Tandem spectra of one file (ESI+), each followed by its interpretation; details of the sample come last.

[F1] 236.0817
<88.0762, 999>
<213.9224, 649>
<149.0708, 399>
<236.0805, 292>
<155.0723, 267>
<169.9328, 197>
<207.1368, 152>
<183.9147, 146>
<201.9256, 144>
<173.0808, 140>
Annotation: Small ions: 88.0762 C4H10NO+. No formula scored well. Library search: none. Elutes at 0.6 min.

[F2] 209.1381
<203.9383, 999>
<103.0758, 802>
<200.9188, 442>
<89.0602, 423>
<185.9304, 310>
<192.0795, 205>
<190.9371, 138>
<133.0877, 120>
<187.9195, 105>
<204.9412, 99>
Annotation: Ion formula C9H21O5+; adduct and structure open. Some main peaks are unassigned, so the spectrum may be mixed. Elutes at 0.3 min.

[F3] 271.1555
<123.0918, 999> "C7H11N2+ loss of C8H8N2O"
<156.1746, 478>
<124.0953, 76>
<149.0729, 62> "C8H9N2O+ loss of C7H10N2"
<253.0679, 59>
<157.1783, 56>
<108.0697, 56>
<192.9137, 44>
Annotation: Ion formula probably C15H19N4O+. (p = 0.54). Elutes at 0.7 min.
Possible structures for C15H18N4O [M+H]+ (probability): 1,3-bis(5-amino-2-methylphenyl)urea, Cc1ccc(N)cc1NC(=O)Nc1cc(N)ccc1C: 0.23; 1,3-bis(3-amino-4-methylphenyl)urea, Cc1ccc(NC(=O)Nc2ccc(C)c(N)c2)cc1N: 0.07; something else: 0.70

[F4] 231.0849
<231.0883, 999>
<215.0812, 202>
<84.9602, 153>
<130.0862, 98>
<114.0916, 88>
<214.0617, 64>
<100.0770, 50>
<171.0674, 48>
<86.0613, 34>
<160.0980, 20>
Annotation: Ion formula probably C9H12N4NaO2+. Another ion of the same compound would help confirm this. Elutes at 0.3 min.

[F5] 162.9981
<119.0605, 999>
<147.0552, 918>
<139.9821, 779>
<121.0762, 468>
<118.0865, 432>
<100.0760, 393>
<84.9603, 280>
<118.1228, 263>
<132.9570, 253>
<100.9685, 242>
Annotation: Reads as inorganic or metal-containing ion. This scan alone may not settle the call. (p = 0.78). Elutes at 0.3 min.

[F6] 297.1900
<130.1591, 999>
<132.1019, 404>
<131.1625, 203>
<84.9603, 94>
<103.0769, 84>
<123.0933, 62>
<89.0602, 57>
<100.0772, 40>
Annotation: Ion formula C13H29O7+; adduct and structure open. This scan alone may not settle the call. Some main peaks are unassigned, so the spectrum may be mixed. Elutes at 0.3 min.

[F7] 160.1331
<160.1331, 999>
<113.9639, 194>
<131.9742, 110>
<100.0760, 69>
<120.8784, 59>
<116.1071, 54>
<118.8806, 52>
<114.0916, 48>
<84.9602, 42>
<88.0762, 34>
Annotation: Ion formula C8H18NO2+; adduct and structure open. Elutes at 0.4 min.

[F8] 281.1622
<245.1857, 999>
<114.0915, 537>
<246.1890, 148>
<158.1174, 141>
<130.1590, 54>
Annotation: Mass differences fit HCl to 245.1857. Small ions: 130.1590 C8H20N+. No formula scored well. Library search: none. Elutes at 0.3 min.

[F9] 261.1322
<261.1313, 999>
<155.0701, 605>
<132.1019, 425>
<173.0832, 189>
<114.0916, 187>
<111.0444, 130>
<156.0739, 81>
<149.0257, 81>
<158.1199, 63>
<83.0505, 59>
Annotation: Small ions: 158.1199 C8H16NO2+. No formula scored well. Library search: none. Elutes at 0.6 min.

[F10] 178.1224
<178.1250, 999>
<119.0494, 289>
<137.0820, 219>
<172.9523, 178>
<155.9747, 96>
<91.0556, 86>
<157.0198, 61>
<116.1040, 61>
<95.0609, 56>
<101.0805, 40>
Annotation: Ion formula probably C11H16NO+. This scan alone may not settle the call. Elutes at 0.3 min.

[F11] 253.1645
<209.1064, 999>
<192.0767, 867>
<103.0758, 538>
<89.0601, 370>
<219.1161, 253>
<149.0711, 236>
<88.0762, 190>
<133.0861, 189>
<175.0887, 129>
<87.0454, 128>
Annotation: C11H25O6+; most likely C11H24O6 as [M+H]+. No structure assigned. Some main peaks are unassigned, so the spectrum may be mixed. Elutes at 0.4 min.

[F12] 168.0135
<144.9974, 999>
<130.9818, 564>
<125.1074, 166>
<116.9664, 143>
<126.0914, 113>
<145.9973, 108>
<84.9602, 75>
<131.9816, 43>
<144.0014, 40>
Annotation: Reads as inorganic or metal-containing ion. This scan alone may not settle the call. (p = 0.73). Elutes at 0.5 min.

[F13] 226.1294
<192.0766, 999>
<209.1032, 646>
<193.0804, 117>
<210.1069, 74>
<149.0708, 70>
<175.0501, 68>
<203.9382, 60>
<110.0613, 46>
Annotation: Ion formula probably C9H16N5O2+. Some main peaks are unassigned, so the spectrum may be mixed. Elutes at 0.5 min.

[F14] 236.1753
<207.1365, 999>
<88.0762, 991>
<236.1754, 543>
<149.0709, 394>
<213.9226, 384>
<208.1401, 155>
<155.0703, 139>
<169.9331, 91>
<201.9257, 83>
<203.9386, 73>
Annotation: Small ions: 88.0762 C4H10NO+. Candidate ion formulas, none certain: C13H22N3O+ 0.12. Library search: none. Elutes at 0.5 min.

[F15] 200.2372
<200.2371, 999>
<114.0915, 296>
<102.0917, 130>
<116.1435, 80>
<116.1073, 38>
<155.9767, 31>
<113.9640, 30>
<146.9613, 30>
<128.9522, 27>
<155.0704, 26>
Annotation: Ion formula probably C13H30N+. This scan alone may not settle the call. Elutes at 0.4 min.

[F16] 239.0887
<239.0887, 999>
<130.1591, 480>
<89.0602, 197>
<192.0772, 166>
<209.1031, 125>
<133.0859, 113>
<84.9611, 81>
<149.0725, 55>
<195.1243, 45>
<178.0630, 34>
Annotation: Reads as inorganic or metal-containing ion. This scan alone may not settle the call. (p = 0.78). Elutes at 0.4 min.

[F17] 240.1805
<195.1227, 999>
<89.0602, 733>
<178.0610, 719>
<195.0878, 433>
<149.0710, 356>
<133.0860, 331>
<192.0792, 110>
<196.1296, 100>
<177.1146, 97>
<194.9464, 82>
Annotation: C10H26NO5+; most likely C10H22O5 as [M+NH4]+. No structure assigned. Elutes at 0.6 min.

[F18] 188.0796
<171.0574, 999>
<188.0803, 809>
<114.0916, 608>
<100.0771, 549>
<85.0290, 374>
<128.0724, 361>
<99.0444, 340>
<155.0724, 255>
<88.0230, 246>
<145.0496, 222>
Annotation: Ion formula probably C8H11N3NaO+. Another ion of the same compound would help confirm this. Elutes at 0.5 min.

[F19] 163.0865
<163.0864, 999> "C9H11N2O+ precursor"
<147.0552, 229> "C8H7N2O+ loss of CH4"
<119.0605, 150> "C7H7N2+ loss of C2H4O"
<122.0841, 115>
<123.0933, 109>
<121.0762, 106> "C7H9N2+ loss of C2H2O"
<128.9507, 75>
<118.0864, 73>
<135.0933, 59> "C8H11N2+ loss of CO"
<146.9632, 58>
Annotation: C9H11N2O+; most likely C9H10N2O as [M+H]+. No structure assigned. (p = 0.87). Elutes at 0.4 min.

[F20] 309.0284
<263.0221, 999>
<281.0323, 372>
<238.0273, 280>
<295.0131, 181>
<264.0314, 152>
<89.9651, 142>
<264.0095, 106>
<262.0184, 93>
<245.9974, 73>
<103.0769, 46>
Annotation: Mass differences fit CO to 281.0323, CH2O2 to 263.0221. No formula scored well. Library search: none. Elutes at 0.7 min.

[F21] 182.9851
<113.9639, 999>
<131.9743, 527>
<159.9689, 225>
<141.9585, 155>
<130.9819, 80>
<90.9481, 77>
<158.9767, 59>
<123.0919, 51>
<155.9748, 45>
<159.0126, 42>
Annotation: Reads as inorganic or metal-containing ion. (p = 0.80). Elutes at 0.6 min.

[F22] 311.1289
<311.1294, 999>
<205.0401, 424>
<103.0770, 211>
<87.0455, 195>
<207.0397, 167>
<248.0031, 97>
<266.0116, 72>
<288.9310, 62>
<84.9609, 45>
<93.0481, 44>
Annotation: Small ions: 103.0770 C5H11O2+, 87.0455 C4H7O2+. No formula scored well. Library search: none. Elutes at 0.5 min.

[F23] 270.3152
<156.1746, 999> "C10H22N+ loss of C8H18"
<123.0918, 907>
<270.3151, 877> "C18H40N+ precursor"
<186.2217, 81> "C12H28N+ loss of C6H12"
<157.1780, 68>
<124.0952, 65>
<106.0654, 59>
<149.0712, 54>
<114.1281, 50> "C7H16N+ loss of C11H24"
<108.0698, 46>
Annotation: Ion formula probably C18H40N+. (p = 0.60). Elutes at 0.6 min.
Possible structures for C18H40N [M]+ (probability): dihexyl(dipropyl)azanium, CCCCCC[N+](CCC)(CCC)CCCCCC: 0.27; something else: 0.73

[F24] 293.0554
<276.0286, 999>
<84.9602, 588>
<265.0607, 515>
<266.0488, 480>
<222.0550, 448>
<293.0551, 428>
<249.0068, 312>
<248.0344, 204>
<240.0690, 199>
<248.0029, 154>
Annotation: Probably not a sample metabolite as such: iron adduct ion, FeC10H18N2O3Na+. (p = 0.80). Elutes at 0.6 min.

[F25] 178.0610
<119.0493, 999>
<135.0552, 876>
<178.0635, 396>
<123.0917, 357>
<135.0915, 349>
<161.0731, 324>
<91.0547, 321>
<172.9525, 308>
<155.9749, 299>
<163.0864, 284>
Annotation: Ion formula C8H8N3O2+; adduct and structure open. Elutes at 0.5 min.

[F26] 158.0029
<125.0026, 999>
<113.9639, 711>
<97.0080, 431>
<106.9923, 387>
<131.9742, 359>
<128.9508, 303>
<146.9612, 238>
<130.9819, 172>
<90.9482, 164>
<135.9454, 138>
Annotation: Reads as inorganic or metal-containing ion. (p = 0.80). Elutes at 0.4 min.

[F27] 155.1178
<155.1177, 999> "C8H15N2O+ precursor"
<100.0760, 210> "C5H10NO+ loss of C3H5N"
<110.0614, 115> "C6H8NO+ loss of C2H7N"
<115.0993, 105>
<113.9639, 85>
<131.9742, 54>
<137.0707, 47>
<110.0726, 42>
<138.0550, 42>
<114.0915, 34> "C6H12NO+ loss of C2H3N"
Annotation: C8H15N2O+; most likely C8H14N2O as [M+H]+. No structure assigned. (p = 0.85). Elutes at 0.4 min.

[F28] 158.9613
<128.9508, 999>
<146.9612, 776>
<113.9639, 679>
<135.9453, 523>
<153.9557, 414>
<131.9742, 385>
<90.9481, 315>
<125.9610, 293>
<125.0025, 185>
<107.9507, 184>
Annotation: Reads as inorganic or metal-containing ion. (p = 0.80). Elutes at 0.3 min.

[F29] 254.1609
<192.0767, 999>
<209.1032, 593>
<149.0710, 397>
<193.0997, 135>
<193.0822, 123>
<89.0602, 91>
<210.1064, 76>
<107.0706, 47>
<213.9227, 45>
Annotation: Mass differences fit C2H7N to 209.1032. Small ions: 89.0602 C4H9O2+. No formula scored well. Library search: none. Elutes at 0.6 min.

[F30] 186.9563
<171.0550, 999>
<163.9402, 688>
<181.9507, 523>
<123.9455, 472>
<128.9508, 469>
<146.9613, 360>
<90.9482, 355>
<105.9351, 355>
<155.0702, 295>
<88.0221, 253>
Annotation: Reads as inorganic or metal-containing ion. (p = 0.80). Elutes at 0.6 min.

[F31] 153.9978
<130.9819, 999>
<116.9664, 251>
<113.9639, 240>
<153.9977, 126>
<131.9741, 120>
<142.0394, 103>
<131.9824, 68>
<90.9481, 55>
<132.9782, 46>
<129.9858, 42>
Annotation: Reads as inorganic or metal-containing ion. (p = 0.80). Elutes at 0.7 min.

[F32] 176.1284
<100.0760, 999> "C5H10NO+ loss of C3H8O2"
<115.0997, 732>
<114.0916, 608> "C6H12NO+ loss of C2H6O2"
<176.1295, 326> "C8H18NO3+ precursor"
<172.9526, 290>
<130.1227, 220> "C7H16NO+ loss of CH2O2"
<128.9508, 178>
<125.0026, 147>
<146.9613, 143>
<101.0805, 100>
Annotation: C8H18NO3+; most likely C8H17NO3 as [M+H]+. No structure assigned. (p = 0.81). Elutes at 0.4 min.

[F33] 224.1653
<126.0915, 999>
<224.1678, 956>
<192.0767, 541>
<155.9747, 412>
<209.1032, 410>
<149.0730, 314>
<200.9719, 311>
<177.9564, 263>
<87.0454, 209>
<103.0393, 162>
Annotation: Ion formula probably C13H22NO2+. Elutes at 0.6 min.

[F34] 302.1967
<302.1957, 999> "C15H28NO5+ precursor"
<102.0928, 595> "C5H12NO+"
<202.1104, 432> "C9H16NO4+ loss of C6H12O"
<174.1149, 262> "C8H16NO3+ loss of C7H12O2"
<132.1036, 187> "C6H14NO2+ loss of C9H14O3"
<123.1184, 168> "C9H15+ loss of C6H13NO5"
<155.0720, 128>
<162.0776, 94> "C6H12NO4+ loss of C9H16O"
<84.9605, 43>
<123.1105, 41>
Annotation: C15H28NO5+; most likely C15H27NO5 as [M+H]+. No structure assigned. (p = 0.77). Elutes at 0.4 min.
Possible structures for C15H27NO5 [M+H]+ (probability): CC1(C)CC(O)CC(C)(C)N1CCOC(=O)CCC(=O)O: 0.52; something else: 0.48

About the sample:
Sample origin: Homo sapiens
Instrument: Q Exactive
Study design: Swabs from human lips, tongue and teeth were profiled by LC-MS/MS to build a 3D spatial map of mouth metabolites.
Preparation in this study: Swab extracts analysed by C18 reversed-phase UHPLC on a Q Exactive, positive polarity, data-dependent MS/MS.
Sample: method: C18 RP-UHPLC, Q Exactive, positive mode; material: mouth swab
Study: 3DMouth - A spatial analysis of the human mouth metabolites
Tags: Human, Swab, Mouth, Teeth
